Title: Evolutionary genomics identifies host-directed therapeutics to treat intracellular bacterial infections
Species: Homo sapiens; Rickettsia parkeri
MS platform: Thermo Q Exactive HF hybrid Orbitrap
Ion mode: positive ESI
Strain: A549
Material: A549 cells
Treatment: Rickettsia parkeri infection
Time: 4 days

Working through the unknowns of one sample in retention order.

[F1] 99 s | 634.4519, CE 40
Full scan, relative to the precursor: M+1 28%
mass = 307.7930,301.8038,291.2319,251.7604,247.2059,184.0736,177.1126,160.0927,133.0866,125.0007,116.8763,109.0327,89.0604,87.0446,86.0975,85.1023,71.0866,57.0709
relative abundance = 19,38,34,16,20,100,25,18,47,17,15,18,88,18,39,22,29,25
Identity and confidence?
Low-mass fragments fit 133.0866 C6H13O3+, 89.0604 C4H9O2+, 87.0446 C4H7O2+, 86.0975 C5H12N+. Often a marker: 133.0866 (polyethylene glycol unit), 89.0604 (polyethylene glycol unit); isomers are possible. No formula scored well. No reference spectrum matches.

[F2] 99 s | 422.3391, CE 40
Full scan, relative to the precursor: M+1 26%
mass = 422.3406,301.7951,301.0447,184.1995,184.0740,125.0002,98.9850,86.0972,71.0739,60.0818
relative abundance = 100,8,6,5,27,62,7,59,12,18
ann = C22H49NO4P+ precursor,-,-,-,C5H15NO4P+,C2H6O4P+,H4O4P+,C5H12N+,-,C3H10N+
What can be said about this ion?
[M+H]+ of C22H48NO4P; a weak lead is 3-[hexadecoxy(hydroxy)phosphoryl]oxypropyl-trimethylazanium, CCCCCCCCCCCCCCCCOP(=O)([O-])OCCC[N+](C)(C)C or something close to it. Class: Organonitrogen compounds. Confidence 0.51.

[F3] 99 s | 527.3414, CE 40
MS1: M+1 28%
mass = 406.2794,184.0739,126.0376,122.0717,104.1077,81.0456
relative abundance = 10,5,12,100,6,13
ann = C24H40NO2S+,-,C6H8NS+,C6H8N3+,C5H14NO+,C4H5N2+
Annotation?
Likely formula C30H47N4O2S ([M]+, ion C30H47N4O2S+). Confidence 0.76.
Candidates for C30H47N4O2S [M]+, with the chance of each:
- CCCCCC=CCC=CCCCCCCCC(=O)OCCc1sc[n+](Cc2cnc(C)nc2N)c1C (in silico) (0.14)
- CCCCCC=CCC=CCCCCCCCC(=O)Nc1nc(C)ncc1C[n+]1csc(CCO)c1C (in silico) (0.05)
- none of these (0.81)

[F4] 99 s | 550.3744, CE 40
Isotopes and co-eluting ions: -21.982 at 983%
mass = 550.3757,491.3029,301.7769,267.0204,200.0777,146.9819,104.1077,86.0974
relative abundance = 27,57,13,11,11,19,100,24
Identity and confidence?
Mass differences fit C3H9N to 491.3029. Low-mass fragments fit 104.1077 C5H14NO+, 86.0974 C5H12N+. Often a marker: 104.1077 (choline), 86.0974 (leucine or isoleucine immonium); isomers are possible. No formula scored well. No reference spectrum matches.

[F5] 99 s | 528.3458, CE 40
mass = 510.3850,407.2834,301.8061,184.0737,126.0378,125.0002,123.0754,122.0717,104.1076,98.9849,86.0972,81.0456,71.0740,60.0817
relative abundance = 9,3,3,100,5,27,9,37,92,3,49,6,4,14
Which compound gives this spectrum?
Low-mass fragments fit 122.0717 C6H8N3+, 104.1076 C5H14NO+, 86.0972 C5H12N+, 81.0456 C4H5N2+, 60.0817 C3H10N+. Often a marker: 104.1076 (choline); isomers are possible. No formula scored well. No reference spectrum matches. The spectrum may be mixed.

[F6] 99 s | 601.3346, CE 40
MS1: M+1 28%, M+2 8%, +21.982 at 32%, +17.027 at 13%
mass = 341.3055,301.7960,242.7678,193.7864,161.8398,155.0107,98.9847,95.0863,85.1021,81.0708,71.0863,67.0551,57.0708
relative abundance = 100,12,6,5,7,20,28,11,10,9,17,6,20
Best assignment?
Ion formula C27H54O12P+; adduct and structure open.

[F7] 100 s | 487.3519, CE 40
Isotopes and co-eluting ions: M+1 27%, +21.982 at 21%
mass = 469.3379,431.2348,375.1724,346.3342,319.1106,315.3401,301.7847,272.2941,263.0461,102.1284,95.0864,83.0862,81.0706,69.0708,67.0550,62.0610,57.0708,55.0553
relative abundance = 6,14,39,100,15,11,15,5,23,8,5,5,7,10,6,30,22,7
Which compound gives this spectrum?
Mass differences fit C2H8NO4P to 346.3342. Low-mass fragments fit 102.1284 C6H16N+, 95.0864 C7H11+, 83.0862 C6H11+, 81.0706 C6H9+, 69.0708 C5H9+, 67.0550 C5H7+, 62.0610 C2H8NO+, 57.0708 C4H9+. No formula scored well. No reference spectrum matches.

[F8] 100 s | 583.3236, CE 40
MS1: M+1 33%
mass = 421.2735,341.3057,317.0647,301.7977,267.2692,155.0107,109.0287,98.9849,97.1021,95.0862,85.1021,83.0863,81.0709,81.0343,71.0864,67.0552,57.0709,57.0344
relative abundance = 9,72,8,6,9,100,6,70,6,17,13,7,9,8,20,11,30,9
ann = C21H42O6P+,-,C9H18O10P+,-,C18H35O+,C3H8O5P+,C6H5O2+,H4O4P+,C7H13+,C7H11+,C6H13+,C6H11+,C6H9+,C5H5O+,C5H11+,C5H7+,C4H9+,C3H5O+
Identity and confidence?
Likely the lipid LPI 18:0 (C27H53O12P, [M+H-H2O]+). Confidence 0.84.

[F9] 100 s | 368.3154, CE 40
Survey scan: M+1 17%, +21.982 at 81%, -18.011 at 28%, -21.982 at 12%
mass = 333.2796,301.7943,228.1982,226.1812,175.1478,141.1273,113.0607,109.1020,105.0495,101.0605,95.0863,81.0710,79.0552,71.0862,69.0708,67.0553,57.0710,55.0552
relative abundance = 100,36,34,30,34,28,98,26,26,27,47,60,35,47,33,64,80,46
ann = -,-,C13H26NO2+,C13H24NO2+,-,C9H17O+,C6H9O2+,C8H13+,-,C5H9O2+,C7H11+,C6H9+,C6H7+,C5H11+,C5H9+,C5H7+,C4H9+,C4H7+
Which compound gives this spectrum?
Tentative composition C22H42NO3+. Confidence 0.75.

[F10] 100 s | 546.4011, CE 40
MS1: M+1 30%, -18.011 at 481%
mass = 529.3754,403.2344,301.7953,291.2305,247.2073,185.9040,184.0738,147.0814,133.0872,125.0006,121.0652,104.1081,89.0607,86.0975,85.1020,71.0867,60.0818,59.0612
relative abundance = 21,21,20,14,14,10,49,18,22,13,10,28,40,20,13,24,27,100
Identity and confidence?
Low-mass fragments fit 133.0872 C6H13O3+, 121.0652 C8H9O+, 104.1081 C5H14NO+, 89.0607 C4H9O2+, 86.0975 C5H12N+, 85.1020 C6H13+, 59.0612 C2H7N2+. Often a marker: 133.0872 (polyethylene glycol unit), 104.1081 (choline), 89.0607 (polyethylene glycol unit); isomers are possible. No formula scored well. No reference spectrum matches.

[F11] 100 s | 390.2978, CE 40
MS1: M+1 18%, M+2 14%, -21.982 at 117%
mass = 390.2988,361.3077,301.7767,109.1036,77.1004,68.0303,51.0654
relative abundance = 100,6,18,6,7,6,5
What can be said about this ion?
Tentative composition C22H41NNaO3+. Another ion of the same compound would help confirm this.

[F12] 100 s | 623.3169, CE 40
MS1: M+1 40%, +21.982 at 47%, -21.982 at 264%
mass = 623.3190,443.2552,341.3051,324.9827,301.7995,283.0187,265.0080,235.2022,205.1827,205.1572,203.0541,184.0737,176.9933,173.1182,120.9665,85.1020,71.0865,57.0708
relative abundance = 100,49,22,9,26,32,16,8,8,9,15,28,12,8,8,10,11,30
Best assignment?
Mass differences fit C6H12O6 to 443.2552. Low-mass fragments fit 173.1182 C9H17O3+, 85.1020 C6H13+, 71.0865 C5H11+. No formula scored well. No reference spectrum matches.

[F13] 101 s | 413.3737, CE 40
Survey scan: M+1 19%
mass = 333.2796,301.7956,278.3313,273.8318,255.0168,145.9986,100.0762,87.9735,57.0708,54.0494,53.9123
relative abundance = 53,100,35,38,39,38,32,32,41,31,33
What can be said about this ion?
Tentative composition C24H49N2O3+. Another ion of the same compound would help confirm this. Much of the strong signal is not assigned to this ion.

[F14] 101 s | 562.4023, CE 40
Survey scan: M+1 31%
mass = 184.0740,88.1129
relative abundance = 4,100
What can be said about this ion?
Low-mass fragments fit 88.1129 C5H14N+. Ranked ion formulas (unconfirmed): C33H57NO4P+ (73% of fragment height). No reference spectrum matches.

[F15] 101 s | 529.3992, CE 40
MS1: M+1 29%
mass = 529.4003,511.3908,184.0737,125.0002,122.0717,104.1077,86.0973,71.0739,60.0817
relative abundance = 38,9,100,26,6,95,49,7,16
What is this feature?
Low-mass fragments fit 122.0717 C6H8N3+, 104.1077 C5H14NO+, 86.0973 C5H12N+, 60.0817 C3H10N+. Often a marker: 104.1077 (choline); isomers are possible. Ranked ion formulas (unconfirmed): C25H58N2O7P+ (84% of fragment height). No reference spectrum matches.

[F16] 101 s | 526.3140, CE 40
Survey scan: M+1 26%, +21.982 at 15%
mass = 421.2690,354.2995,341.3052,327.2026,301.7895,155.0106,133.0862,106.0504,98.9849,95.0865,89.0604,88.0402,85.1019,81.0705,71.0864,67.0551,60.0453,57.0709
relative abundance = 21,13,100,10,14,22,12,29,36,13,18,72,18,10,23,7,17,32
ann = -,-,-,-,-,C3H8O5P+,C6H13O3+,C3H8NO3+,H4O4P+,C7H11+,C4H9O2+,C3H6NO2+,C6H13+,C6H9+,C5H11+,C5H7+,C2H6NO+,C4H9+
Annotation?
Ion formula C24H49NO9P+; adduct and structure open. Confidence 1.00.

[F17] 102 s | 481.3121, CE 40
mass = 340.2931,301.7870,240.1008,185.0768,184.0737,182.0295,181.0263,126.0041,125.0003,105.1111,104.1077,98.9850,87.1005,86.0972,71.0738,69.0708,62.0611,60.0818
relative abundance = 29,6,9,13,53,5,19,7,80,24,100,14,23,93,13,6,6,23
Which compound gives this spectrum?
Ion formula C23H47NO7P+; adduct and structure open. The selected precursor is its M+1 isotope peak. Confidence 0.98. The spectrum may be mixed.

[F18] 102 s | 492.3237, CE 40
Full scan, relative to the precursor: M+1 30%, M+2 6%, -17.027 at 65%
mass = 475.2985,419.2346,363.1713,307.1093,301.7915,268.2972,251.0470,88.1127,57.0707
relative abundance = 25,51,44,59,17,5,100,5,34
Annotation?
Ion formula C28H47NO4P+; adduct and structure open. Another ion of the same compound would help confirm this.

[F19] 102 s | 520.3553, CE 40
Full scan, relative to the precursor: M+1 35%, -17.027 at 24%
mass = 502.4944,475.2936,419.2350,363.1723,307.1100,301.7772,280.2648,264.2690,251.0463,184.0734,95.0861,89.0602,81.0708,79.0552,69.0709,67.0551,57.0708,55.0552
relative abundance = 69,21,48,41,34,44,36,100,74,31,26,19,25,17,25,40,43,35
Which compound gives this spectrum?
Low-mass fragments fit 95.0861 C7H11+, 89.0602 C4H9O2+, 81.0708 C6H9+, 79.0552 C6H7+, 69.0709 C5H9+, 67.0551 C5H7+, 57.0708 C4H9+. Often a marker: 89.0602 (polyethylene glycol unit); isomers are possible. No formula scored well. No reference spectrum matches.

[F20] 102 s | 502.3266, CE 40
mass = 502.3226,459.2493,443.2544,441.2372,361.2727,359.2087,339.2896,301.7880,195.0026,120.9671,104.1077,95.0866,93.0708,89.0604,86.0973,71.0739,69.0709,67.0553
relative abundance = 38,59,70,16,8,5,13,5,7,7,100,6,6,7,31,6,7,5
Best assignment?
Likely formula C24H50NO6P ([M+Na]+, ion C24H50NNaO6P+). The spectrum may be mixed.

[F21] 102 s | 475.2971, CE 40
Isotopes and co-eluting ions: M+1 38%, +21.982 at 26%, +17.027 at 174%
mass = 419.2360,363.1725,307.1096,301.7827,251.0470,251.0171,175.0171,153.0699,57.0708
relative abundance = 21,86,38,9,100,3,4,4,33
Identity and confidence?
Ion formula C28H44O4P+; adduct and structure open.

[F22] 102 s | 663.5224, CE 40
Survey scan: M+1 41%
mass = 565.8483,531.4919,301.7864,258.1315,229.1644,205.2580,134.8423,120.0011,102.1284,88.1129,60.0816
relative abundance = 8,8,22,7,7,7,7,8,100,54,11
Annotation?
Low-mass fragments fit 102.1284 C6H16N+, 88.1129 C5H14N+, 60.0816 C3H10N+. No formula scored well. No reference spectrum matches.

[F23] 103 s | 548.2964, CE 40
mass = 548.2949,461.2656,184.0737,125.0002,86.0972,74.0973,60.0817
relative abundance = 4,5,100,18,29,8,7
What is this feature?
Low-mass fragments fit 86.0972 C5H12N+, 74.0973 C4H12N+, 60.0817 C3H10N+. No formula scored well. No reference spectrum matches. The spectrum may be mixed.

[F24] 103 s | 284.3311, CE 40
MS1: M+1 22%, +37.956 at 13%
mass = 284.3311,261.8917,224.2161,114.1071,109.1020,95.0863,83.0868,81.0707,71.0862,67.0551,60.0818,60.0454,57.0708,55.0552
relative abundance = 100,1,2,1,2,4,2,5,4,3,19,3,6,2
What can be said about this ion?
Low-mass fragments fit 81.0707 C6H9+, 71.0862 C5H11+, 67.0551 C5H7+, 57.0708 C4H9+. No formula scored well. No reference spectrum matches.

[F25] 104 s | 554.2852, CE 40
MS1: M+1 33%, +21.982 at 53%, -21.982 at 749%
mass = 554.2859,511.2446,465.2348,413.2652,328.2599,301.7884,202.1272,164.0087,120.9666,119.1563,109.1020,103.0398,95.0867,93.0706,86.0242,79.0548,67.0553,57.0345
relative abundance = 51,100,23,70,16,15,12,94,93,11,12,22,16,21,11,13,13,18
ann = C26H46NNaO8P+ precursor,C24H41NaO8P+ (loss of C2H5N),-,-,-,-,-,C2H8NNaO4P+,-,-,C8H13+,C4H7O3+,C7H11+,C7H9+,C3H4NO2+,C6H7+,C5H7+,C3H5O+
What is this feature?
Likely formula C26H46NO8P ([M+Na]+, ion C26H46NNaO8P+). Confidence 0.81.
